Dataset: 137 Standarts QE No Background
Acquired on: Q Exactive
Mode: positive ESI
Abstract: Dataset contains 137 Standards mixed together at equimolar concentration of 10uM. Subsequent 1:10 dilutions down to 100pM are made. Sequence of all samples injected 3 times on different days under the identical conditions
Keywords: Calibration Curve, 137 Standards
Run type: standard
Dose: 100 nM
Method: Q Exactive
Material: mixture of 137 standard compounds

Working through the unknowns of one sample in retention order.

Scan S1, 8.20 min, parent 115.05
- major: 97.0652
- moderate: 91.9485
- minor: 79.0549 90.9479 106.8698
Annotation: Formula: undetermined. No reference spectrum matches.

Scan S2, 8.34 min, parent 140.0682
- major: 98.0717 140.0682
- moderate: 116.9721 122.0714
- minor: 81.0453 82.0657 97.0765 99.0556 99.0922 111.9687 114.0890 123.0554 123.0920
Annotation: Low-mass fragments fit 99.0556 C4H7N2O+, 81.0453 C4H5N2+. Formula: undetermined. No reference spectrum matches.

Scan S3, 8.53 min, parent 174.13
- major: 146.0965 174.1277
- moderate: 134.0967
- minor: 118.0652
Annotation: Formula: undetermined. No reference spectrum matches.

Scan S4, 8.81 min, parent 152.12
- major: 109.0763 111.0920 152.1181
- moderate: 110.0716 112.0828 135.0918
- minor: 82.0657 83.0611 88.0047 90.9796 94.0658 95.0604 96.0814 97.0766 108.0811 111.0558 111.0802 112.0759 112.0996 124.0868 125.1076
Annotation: Low-mass fragments fit 135.0918 C8H11N2+, 125.1076 C7H13N2+, 124.0868 C6H10N3+, 111.0920 C6H11N2+, 109.0763 C6H9N2+, 108.0811 C7H10N+, 97.0766 C5H9N2+, 96.0814 C6H10N+, 95.0604 C5H7N2+, 94.0658 C6H8N+, 83.0611 C4H7N2+, 82.0657 C5H8N+. Formula: undetermined. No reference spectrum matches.

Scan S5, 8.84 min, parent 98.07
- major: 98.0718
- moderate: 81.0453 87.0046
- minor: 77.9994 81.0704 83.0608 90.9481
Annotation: Low-mass fragments fit 81.0453 C4H5N2+. Formula: undetermined. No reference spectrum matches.

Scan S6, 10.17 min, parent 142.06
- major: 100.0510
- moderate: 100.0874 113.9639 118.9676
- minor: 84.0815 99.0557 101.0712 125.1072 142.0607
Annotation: Formula: undetermined. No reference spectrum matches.

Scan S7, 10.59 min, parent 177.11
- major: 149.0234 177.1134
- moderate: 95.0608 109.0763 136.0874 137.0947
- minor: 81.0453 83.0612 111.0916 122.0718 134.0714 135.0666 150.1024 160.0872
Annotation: Low-mass fragments fit 111.0916 C6H11N2+, 109.0763 C6H9N2+, 95.0608 C5H7N2+, 83.0612 C4H7N2+, 81.0453 C4H5N2+. Formula: undetermined. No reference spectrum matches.

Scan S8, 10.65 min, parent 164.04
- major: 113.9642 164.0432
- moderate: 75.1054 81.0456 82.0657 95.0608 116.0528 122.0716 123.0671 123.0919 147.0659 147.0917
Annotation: Low-mass fragments fit 82.0657 C5H8N+. Formula: undetermined. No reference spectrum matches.

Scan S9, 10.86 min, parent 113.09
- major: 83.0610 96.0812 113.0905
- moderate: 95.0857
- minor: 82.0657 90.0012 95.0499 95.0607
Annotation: Formula: undetermined. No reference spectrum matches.

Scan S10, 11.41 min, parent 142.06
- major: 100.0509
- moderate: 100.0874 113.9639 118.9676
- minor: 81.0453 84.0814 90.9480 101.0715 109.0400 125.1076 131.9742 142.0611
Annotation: Low-mass fragments fit 109.0400 C5H5N2O+. Formula: undetermined. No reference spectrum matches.

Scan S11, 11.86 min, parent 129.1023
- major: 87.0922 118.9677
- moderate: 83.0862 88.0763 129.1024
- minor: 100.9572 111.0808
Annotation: Low-mass fragments fit 88.0763 C4H10NO+, 87.0922 C4H11N2+, 83.0862 C6H11+. Formula: undetermined. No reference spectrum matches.
